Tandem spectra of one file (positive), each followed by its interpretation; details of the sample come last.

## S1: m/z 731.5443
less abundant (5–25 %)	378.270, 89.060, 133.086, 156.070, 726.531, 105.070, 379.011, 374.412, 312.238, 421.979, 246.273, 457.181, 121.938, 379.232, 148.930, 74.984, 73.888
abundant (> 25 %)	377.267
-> Likely the lipid MG 18:2 (C21H38O4, [2M+Na]+). Another ion of the same compound would help confirm this. Confidence 0.75. Elutes at 6.1 min.
Assigned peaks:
m/z 74.984 C3NaO+
m/z 105.070 C8H9+
m/z 377.267 C21H38NaO4+
m/z 379.232 C18H35O8+

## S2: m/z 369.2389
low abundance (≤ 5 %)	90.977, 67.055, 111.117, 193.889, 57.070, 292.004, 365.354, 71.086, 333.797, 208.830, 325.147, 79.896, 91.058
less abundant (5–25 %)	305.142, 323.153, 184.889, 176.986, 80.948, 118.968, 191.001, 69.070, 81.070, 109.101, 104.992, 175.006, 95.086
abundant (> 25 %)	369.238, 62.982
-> Low-mass fragments fit 111.117 C8H15+, 109.101 C8H13+, 95.086 C7H11+, 81.070 C6H9+, 69.070 C5H9+, 67.055 C5H7+. No formula scored well. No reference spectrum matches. Elutes at 6.2 min.

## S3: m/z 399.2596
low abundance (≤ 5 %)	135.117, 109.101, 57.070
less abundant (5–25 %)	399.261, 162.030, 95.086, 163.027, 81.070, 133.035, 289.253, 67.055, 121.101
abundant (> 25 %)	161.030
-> Low-mass fragments fit 121.101 C9H13+, 95.086 C7H11+, 81.070 C6H9+, 67.055 C5H7+. No formula scored well. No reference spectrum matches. Elutes at 6.3 min.

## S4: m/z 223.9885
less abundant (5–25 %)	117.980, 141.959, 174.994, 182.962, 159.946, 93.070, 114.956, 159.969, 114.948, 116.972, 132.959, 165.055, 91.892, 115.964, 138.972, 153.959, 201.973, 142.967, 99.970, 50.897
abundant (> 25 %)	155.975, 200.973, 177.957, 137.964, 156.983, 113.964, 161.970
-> Reads as inorganic or metal-containing ion. Confidence 0.80. Elutes at 6.3 min.

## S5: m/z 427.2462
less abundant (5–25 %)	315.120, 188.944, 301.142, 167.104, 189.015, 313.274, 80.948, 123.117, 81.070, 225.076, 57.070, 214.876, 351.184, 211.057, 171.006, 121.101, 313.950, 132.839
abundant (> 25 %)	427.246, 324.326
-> The ion is C24H36NaO5+. Another ion of the same compound would help confirm this. Confidence 0.93. Elutes at 6.3 min.
Assigned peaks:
m/z 57.070 C4H9+
m/z 81.070 C6H9+
m/z 121.101 C9H13+
m/z 123.117 C9H15+
m/z 167.104 C8H16NaO2+
m/z 189.015 C8H6NaO4+
m/z 211.057 C8H12NaO5+
m/z 225.076 C11H13O5+
m/z 301.142 C16H22NaO4+
m/z 315.120 C16H20NaO5+
m/z 427.246 precursor

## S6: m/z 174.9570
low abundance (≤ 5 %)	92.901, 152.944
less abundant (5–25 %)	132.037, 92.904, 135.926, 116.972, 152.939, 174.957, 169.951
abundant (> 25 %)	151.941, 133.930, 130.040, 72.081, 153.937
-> Reads as inorganic or metal-containing ion. Confidence 0.80. Elutes at 6.5 min.

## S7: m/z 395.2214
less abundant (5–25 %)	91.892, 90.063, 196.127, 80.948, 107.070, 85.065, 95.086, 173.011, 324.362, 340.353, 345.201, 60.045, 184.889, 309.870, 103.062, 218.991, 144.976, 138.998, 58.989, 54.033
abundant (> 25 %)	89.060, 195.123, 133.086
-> Low-mass fragments fit 133.086 C6H13O3+, 107.070 C4H11O3+, 95.086 C7H11+, 89.060 C4H9O2+, 85.065 C5H9O+, 60.045 C2H6NO+. Commonly read as 133.086 (polyethylene glycol unit), 89.060 (polyethylene glycol unit), though other structures fit. Ranked ion formulas (unconfirmed): C17H35N2O6S+ (54% of fragment height). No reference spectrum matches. Elutes at 6.8 min.

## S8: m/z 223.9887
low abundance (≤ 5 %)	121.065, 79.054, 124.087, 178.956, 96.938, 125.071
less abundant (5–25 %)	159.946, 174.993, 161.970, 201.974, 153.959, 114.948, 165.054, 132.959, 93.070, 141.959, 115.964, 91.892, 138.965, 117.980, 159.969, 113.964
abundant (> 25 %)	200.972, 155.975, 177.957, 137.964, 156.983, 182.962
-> Reads as inorganic or metal-containing ion. Confidence 0.80. Elutes at 6.9 min.

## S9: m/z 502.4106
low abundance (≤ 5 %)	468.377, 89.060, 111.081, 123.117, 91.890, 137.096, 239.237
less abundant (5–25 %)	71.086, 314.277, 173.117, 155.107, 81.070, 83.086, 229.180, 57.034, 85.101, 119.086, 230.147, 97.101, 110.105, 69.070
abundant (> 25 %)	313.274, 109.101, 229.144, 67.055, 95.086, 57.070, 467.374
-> Ion formula probably C28H56NO6+. Elutes at 7.2 min.
Assigned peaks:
m/z 57.034 C3H5O+
m/z 57.070 C4H9+
m/z 67.055 C5H7+
m/z 69.070 C5H9+
m/z 71.086 C5H11+
m/z 81.070 C6H9+
m/z 83.086 C6H11+
m/z 85.101 C6H13+
m/z 95.086 C7H11+
m/z 97.101 C7H13+
m/z 109.101 C8H13+
m/z 111.081 C7H11O+
m/z 119.086 C9H11+
m/z 123.117 C9H15+
m/z 137.096 C9H13O+
m/z 155.107 C9H15O2+
m/z 173.117 C9H17O3+
m/z 229.144 C12H21O4+
m/z 229.180 C13H25O3+
m/z 239.237 C16H31O+
m/z 313.274 C19H37O3+
m/z 467.374 C28H51O5+

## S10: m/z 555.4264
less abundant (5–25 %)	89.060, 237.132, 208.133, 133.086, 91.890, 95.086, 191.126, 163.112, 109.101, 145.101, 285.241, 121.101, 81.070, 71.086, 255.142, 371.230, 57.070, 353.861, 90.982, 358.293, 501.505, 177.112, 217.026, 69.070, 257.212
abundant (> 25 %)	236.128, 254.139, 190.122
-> Low-mass fragments fit 163.112 C11H15O+, 145.101 C11H13+, 133.086 C6H13O3+, 121.101 C9H13+, 109.101 C8H13+, 95.086 C7H11+, 89.060 C4H9O2+, 81.070 C6H9+, 71.086 C5H11+, 69.070 C5H9+. Commonly read as 89.060 (polyethylene glycol unit), though other structures fit. No formula scored well. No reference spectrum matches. Elutes at 7.3 min.

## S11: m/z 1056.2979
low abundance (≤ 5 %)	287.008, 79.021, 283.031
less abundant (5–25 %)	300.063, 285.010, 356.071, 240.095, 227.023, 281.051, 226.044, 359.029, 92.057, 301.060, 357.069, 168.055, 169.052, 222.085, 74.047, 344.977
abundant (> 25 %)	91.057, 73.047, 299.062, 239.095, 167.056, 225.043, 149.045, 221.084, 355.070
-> Reads as siloxane background ion. Confidence 0.95. Elutes at 7.4 min.

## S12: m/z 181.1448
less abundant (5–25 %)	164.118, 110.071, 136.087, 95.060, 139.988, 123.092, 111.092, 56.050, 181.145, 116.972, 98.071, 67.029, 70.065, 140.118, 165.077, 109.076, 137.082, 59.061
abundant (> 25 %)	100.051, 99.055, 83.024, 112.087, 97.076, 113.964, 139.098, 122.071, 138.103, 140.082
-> Ion formula probably C9H17N4+. The call may need more than this one scan. Confidence 0.83. Elutes at 7.5 min.
Assigned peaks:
m/z 56.050 C3H6N+
m/z 59.061 C2H7N2+
m/z 67.029 C3H3N2+
m/z 70.065 C4H8N+
m/z 95.060 C5H7N2+
m/z 97.076 C5H9N2+
m/z 98.071 C4H8N3+
m/z 109.076 C6H9N2+
m/z 110.071 C5H8N3+
m/z 111.092 C6H11N2+
m/z 112.087 C5H10N3+
m/z 122.071 C6H8N3+
m/z 123.092 C7H11N2+
m/z 136.087 C7H10N3+
m/z 137.082 C6H9N4+
m/z 138.103 C7H12N3+
m/z 139.098 C6H11N4+
m/z 140.118 C7H14N3+
m/z 164.118 C9H14N3+
m/z 181.145 precursor

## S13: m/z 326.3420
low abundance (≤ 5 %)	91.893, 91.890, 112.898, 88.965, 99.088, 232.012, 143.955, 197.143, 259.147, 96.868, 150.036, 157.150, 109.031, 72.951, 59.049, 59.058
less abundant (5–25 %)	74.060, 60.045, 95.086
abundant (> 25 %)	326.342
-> The ion is C21H44NO+. A better scan would help confirm this. Elutes at 7.6 min.

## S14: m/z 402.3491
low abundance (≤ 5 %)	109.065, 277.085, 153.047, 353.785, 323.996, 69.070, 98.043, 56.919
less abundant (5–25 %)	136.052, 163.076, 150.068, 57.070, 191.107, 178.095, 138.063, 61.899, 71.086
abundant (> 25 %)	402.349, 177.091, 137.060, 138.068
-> Low-mass fragments fit 137.060 C8H9O2+, 109.065 C7H9O+, 71.086 C5H11+, 69.070 C5H9+. No formula scored well. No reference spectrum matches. Elutes at 7.8 min.

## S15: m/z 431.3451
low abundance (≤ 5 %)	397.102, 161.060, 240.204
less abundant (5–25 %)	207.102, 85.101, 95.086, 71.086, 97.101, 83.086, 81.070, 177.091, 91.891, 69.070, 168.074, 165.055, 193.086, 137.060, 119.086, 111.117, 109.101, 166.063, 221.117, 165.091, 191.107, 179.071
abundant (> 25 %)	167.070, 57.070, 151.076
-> Low-mass fragments fit 167.070 C9H11O3+, 165.091 C10H13O2+, 151.076 C9H11O2+, 137.060 C8H9O2+, 119.086 C9H11+, 111.117 C8H15+, 109.101 C8H13+, 97.101 C7H13+, 95.086 C7H11+, 85.101 C6H13+, 83.086 C6H11+, 81.070 C6H9+, 71.086 C5H11+, 69.070 C5H9+, 57.070 C4H9+. No formula scored well. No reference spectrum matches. Elutes at 8.0 min.

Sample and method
Organism: Homo sapiens
MS platform: Q Exactive
Study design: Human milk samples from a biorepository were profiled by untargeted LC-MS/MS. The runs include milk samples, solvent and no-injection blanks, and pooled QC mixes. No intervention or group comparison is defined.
Run details: material: human milk
MassIVE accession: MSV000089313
